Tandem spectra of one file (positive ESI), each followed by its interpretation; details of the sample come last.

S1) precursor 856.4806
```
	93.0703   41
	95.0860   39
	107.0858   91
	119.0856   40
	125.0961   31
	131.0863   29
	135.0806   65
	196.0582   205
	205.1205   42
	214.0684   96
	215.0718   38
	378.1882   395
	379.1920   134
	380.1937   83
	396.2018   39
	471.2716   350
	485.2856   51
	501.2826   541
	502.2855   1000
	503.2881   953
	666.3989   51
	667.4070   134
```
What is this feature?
Tentative composition C45H71NNaO13+. Retention time: 13.0 min.
Structure candidates for C45H71NO13 [M+Na]+, most likely first: CC=CC1OC(O)(C(C)C(O)C(C)C2OC(=O)C(OC)=CC(C)=CC(C)C(O)C(CC)C=C(C)CC(C)=CC=CC2O)CC(OC2CC(O)C(OC(N)=O)C(C)O2)C1C (in silico): 0.07 | CC=CC1OC(O)(C(C)C(O)C(C)C2OC(=O)C(OC)=CC(C)=CC(C)C(O)C(C)C=C(C)CC(C)=CC=CC2OC)CC(OC2CC(O)C(OC(N)=O)C(C)O2)C1C (in silico): 0.05 | other: 0.88
Peak assignments: 93.0703: C7H9+ | 107.0858: C8H11+ | 135.0806: C9H11O+ | 196.0582: C7H11NNaO4+ | 205.1205: C11H18NaO2+ | 214.0684: C7H13NNaO5+ | 378.1882: C18H29NNaO6+ | 471.2716: C26H40NaO6+ | 501.2826: C27H42NaO7+ | 502.2855: C21H44NO12+ | 503.2881: C28H41NO7+• | 666.3989: C37H57NNaO8+ | 667.4070: C36H59O11+

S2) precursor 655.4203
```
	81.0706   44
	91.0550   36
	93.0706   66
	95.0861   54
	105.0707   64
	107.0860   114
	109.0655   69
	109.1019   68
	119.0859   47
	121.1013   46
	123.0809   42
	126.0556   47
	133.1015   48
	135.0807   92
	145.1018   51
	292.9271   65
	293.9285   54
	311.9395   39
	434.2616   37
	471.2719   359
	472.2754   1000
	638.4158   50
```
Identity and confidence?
C37H60NaO8+; most likely C37H60O8 as [M+Na]+. No structure assigned. Retention time: 13.0 min.

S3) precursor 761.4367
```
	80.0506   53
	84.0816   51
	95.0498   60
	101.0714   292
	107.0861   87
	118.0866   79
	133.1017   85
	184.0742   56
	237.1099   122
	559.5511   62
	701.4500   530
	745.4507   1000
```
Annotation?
Fragments with one fitting formula: 133.1017 C10H13+, 118.0866 C5H12NO2+, 107.0861 C8H11+, 101.0714 C4H9N2O+. No confident formula. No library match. Retention time: 13.1 min.

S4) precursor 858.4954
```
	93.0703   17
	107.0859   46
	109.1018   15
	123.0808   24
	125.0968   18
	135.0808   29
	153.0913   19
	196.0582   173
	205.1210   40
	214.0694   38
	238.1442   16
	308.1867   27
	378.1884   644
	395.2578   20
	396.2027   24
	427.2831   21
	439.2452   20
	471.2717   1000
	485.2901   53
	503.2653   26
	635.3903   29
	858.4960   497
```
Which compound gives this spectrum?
C45H73NNaO13+; most likely C45H73NO13 as [M+Na]+. No structure assigned. Retention time: 13.3 min.
Peak assignments: 107.0859: C8H11+ | 196.0582: C7H11NNaO4+ | 205.1210: C11H18NaO2+ | 378.1884: C18H29NNaO6+ | 471.2717: C26H40NaO6+ | 485.2901: C29H41O6+ | 858.4960: C45H73NNaO13+ (precursor)

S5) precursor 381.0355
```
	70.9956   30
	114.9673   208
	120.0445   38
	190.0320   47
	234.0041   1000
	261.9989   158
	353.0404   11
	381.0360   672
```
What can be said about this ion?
Tentative composition C19H13N2O3S2+. Retention time: 13.4 min.
Peak assignments: 114.9673: C4H3S2+ | 190.0320: C10H8NOS+ | 234.0041: C11H8NOS2+ | 261.9989: C12H8NO2S2+ | 381.0360: C19H13N2O3S2+ (precursor)

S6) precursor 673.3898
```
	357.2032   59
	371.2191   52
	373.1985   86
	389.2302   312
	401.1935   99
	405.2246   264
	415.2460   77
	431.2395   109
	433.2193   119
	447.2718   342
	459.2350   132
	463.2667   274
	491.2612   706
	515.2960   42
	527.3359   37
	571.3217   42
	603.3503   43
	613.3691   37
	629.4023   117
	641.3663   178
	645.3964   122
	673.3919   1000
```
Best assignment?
Neutral losses: CO to 645.3964, CO2 to 629.4023. No confident formula. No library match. Retention time: 13.4 min.

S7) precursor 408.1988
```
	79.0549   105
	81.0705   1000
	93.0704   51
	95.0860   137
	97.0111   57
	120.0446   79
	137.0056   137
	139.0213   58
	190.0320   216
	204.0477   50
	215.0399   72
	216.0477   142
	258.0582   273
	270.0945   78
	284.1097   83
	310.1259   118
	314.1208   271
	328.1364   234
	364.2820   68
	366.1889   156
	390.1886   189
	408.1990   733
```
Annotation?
Neutral losses: H2O to 390.1886, C2H2O to 366.1889. Fragments with one fitting formula: 95.0860 C7H11+, 93.0704 C7H9+. No confident formula. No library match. Retention time: 13.4 min.

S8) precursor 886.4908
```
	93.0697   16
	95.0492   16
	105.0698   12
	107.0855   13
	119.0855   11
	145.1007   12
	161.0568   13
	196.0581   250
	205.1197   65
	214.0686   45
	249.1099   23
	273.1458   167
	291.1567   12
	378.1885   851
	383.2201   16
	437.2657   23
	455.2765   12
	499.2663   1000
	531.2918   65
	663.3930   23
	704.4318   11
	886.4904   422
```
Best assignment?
C46H73NNaO14+; most likely C46H73NO14 as [M+Na]+. No structure assigned. Class: Macrolides and analogues. Retention time: 13.4 min.
Structure candidates for C46H73NO14 [M+Na]+, most likely first: CC=CC1OC(O)(C(C)C(O)C(C)C2OC(=O)C(OC)=CC(C)=CC(C)C(O)C(CC)C(=O)C(C)CC(C)=CC=CC2OC)CC(OC2CC(O)C(OC(N)=O)C(C)O2)C1C (in silico): 0.16 | other: 0.84
Peak assignments: 196.0581: C7H11NNaO4+ | 205.1197: C11H18NaO2+ | 214.0686: C7H13NNaO5+ | 273.1458: C15H22NaO3+ | 378.1885: C18H29NNaO6+ | 499.2663: C27H40NaO7+ | 886.4904: C46H73NNaO14+ (precursor)

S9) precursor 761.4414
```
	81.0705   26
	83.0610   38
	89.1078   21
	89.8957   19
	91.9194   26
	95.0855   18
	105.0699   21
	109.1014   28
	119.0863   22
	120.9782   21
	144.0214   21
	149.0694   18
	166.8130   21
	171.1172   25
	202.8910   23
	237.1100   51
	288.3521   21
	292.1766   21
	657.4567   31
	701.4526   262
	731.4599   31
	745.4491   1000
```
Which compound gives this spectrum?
Tentative composition C40H66NaO12+. This ion alone may not settle the call. Retention time: 13.5 min.

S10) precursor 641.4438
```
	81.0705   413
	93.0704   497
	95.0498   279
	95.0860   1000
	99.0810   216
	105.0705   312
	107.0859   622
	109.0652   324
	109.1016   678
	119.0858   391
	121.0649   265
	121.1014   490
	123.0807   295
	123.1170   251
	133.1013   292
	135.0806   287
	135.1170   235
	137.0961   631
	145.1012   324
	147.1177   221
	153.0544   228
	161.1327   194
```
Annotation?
Fragments with one fitting formula: 161.1327 C12H17+, 153.0544 C8H9O3+, 145.1012 C11H13+, 137.0961 C9H13O+, 135.1170 C10H15+, 135.0806 C9H11O+, 133.1013 C10H13+, 123.1170 C9H15+, 123.0807 C8H11O+, 121.1014 C9H13+, 121.0649 C8H9O+, 119.0858 C9H11+, 109.1016 C8H13+, 109.0652 C7H9O+, 107.0859 C8H11+, 105.0705 C8H9+, 99.0810 C6H11O+, 95.0860 C7H11+, 93.0704 C7H9+, 81.0705 C6H9+. No confident formula. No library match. Retention time: 13.5 min.

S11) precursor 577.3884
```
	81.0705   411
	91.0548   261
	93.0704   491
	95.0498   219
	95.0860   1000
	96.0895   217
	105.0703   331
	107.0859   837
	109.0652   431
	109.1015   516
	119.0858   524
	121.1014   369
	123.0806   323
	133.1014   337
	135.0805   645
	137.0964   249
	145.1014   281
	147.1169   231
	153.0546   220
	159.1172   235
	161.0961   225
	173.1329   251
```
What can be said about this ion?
Tentative composition C37H53O5+. This ion alone may not settle the call. Retention time: 13.6 min.
Peak assignments: 81.0705: C6H9+ | 91.0548: C7H7+ | 93.0704: C7H9+ | 95.0498: C6H7O+ | 95.0860: C7H11+ | 105.0703: C8H9+ | 107.0859: C8H11+ | 109.0652: C7H9O+ | 109.1015: C8H13+ | 119.0858: C9H11+ | 121.1014: C9H13+ | 123.0806: C8H11O+ | 133.1014: C10H13+ | 135.0805: C9H11O+ | 137.0964: C9H13O+ | 145.1014: C11H13+ | 147.1169: C11H15+ | 153.0546: C8H9O3+ | 159.1172: C12H15+ | 161.0961: C11H13O+ | 173.1329: C13H17+

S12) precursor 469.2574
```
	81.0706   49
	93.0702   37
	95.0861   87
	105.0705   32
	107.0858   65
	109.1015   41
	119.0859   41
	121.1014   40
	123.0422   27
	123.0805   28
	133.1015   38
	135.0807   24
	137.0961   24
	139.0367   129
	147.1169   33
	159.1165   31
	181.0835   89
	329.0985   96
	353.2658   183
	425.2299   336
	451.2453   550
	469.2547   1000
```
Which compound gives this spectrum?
Fragments with one fitting formula: 147.1169 C11H15+, 133.1015 C10H13+, 123.0805 C8H11O+, 121.1014 C9H13+, 119.0859 C9H11+, 109.1015 C8H13+, 107.0858 C8H11+, 105.0705 C8H9+, 95.0861 C7H11+, 93.0702 C7H9+. No confident formula. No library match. Retention time: 13.7 min.

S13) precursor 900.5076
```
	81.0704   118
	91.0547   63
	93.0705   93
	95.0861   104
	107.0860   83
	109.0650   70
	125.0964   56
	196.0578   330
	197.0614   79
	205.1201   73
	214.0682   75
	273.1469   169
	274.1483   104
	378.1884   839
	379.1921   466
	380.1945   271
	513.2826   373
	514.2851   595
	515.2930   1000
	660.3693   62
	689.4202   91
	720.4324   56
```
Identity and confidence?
Fragments with one fitting formula: 125.0964 C8H13O+, 109.0650 C7H9O+, 107.0860 C8H11+, 95.0861 C7H11+, 93.0705 C7H9+, 91.0547 C7H7+, 81.0704 C6H9+. No confident formula. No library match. Retention time: 13.7 min.

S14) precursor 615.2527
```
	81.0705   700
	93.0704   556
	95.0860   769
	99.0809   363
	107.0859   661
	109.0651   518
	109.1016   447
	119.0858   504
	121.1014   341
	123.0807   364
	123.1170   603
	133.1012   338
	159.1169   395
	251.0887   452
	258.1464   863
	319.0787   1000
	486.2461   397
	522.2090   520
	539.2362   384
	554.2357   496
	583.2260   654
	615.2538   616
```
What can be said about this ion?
Fragments with one fitting formula: 159.1169 C12H15+, 133.1012 C10H13+, 123.1170 C9H15+, 123.0807 C8H11O+, 121.1014 C9H13+, 119.0858 C9H11+, 109.1016 C8H13+, 109.0651 C7H9O+, 107.0859 C8H11+, 99.0809 C6H11O+, 95.0860 C7H11+, 93.0704 C7H9+, 81.0705 C6H9+. Candidate ion formulas, none certain: C35H39N2O6S+ (score 0.15, explains 100%). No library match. Retention time: 13.8 min.

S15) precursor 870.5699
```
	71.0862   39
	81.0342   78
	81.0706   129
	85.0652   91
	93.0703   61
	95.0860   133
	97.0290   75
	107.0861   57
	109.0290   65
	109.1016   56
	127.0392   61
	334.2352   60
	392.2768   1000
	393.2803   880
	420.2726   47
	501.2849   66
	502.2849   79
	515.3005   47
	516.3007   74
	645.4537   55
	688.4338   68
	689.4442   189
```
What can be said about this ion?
Fragments with one fitting formula: 127.0392 C6H7O3+, 109.1016 C8H13+, 109.0290 C6H5O2+, 107.0861 C8H11+, 97.0290 C5H5O2+, 95.0860 C7H11+, 93.0703 C7H9+, 85.0652 C5H9O+. No confident formula. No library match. Retention time: 13.8 min.

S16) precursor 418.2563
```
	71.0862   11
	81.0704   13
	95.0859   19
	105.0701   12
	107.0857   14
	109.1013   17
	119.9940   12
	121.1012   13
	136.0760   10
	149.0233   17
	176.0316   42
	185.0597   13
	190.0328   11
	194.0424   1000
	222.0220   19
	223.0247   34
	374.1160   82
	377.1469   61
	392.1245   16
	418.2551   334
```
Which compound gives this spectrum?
Candidate ion formulas, none certain: C22H37NNaO5+ (score 0.11, explains 69%). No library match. Retention time: 13.9 min.

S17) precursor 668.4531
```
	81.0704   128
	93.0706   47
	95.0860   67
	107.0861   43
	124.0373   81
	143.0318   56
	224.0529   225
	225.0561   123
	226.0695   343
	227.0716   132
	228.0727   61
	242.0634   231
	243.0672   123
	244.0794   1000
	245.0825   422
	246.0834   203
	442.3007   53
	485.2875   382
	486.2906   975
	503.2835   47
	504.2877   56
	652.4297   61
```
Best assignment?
Fragments with one fitting formula: 95.0860 C7H11+, 81.0704 C6H9+. No confident formula. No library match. Retention time: 13.9 min.

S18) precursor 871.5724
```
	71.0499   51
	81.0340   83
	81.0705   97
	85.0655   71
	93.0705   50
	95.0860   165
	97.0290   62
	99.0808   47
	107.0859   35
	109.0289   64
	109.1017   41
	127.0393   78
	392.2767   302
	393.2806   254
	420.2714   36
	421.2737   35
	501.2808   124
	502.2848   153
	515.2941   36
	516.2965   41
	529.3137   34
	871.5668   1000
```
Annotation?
Fragments with one fitting formula: 127.0393 C6H7O3+, 109.1017 C8H13+, 109.0289 C6H5O2+, 107.0859 C8H11+, 99.0808 C6H11O+, 95.0860 C7H11+, 81.0340 C5H5O+. No confident formula. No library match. Retention time: 13.9 min.

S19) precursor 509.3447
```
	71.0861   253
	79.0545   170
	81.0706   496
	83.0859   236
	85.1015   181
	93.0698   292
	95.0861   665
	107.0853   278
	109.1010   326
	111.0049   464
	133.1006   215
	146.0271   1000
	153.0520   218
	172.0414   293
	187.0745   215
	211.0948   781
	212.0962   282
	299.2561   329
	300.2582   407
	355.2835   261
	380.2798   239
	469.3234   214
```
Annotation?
Fragments with one fitting formula: 109.1010 C8H13+, 107.0853 C8H11+, 95.0861 C7H11+, 93.0698 C7H9+, 85.1015 C6H13+, 83.0859 C6H11+, 79.0545 C6H7+, 71.0861 C5H11+. No confident formula. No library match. Retention time: 13.9 min.

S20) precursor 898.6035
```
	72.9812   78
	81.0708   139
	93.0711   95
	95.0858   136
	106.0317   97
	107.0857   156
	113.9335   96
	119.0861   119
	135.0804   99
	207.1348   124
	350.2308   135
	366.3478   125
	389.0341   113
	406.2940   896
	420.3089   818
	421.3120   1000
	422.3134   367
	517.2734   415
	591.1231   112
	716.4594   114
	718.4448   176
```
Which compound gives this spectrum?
Fragments with one fitting formula: 135.0804 C9H11O+, 119.0861 C9H11+, 107.0857 C8H11+, 95.0858 C7H11+. No confident formula. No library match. Retention time: 14.0 min.

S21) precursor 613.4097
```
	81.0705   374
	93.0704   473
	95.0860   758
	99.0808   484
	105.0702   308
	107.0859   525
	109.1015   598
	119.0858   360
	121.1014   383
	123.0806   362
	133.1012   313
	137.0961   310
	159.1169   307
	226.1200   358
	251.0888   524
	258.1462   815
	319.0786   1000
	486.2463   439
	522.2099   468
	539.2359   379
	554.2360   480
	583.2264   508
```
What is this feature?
Tentative composition C37H57O7+. A better scan would help confirm this. Retention time: 14.1 min.
Peak assignments: 81.0705: C6H9+ | 93.0704: C7H9+ | 95.0860: C7H11+ | 99.0808: C6H11O+ | 105.0702: C8H9+ | 107.0859: C8H11+ | 109.1015: C8H13+ | 119.0858: C9H11+ | 121.1014: C9H13+ | 123.0806: C8H11O+ | 133.1012: C10H13+ | 137.0961: C9H13O+ | 159.1169: C12H15+ | 226.1200: C12H18O4+•

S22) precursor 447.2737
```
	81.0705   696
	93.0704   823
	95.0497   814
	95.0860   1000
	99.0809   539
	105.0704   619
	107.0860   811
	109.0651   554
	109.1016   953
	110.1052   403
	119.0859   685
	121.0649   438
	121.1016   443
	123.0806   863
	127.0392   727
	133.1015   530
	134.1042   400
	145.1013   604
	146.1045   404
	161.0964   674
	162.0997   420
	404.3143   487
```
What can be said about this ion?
Tentative composition C26H39O6+. Retention time: 14.1 min.
Peak assignments: 81.0705: C6H9+ | 93.0704: C7H9+ | 95.0497: C6H7O+ | 95.0860: C7H11+ | 99.0809: C6H11O+ | 105.0704: C8H9+ | 107.0860: C8H11+ | 109.0651: C7H9O+ | 109.1016: C8H13+ | 119.0859: C9H11+ | 121.0649: C8H9O+ | 121.1016: C9H13+ | 123.0806: C8H11O+ | 127.0392: C6H7O3+ | 133.1015: C10H13+ | 145.1013: C11H13+ | 161.0964: C11H13O+

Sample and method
Organism: Streptomyces scabies
Acquired on: Q Exactive
Study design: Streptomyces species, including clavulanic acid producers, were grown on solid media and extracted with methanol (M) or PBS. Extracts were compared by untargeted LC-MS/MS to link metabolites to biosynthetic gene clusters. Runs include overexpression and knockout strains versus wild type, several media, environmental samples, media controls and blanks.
Medium: MYM
Genotype: wild type
Extract: methanol
Project: Comparative genomics metabolomics analysis of Streptomyces species
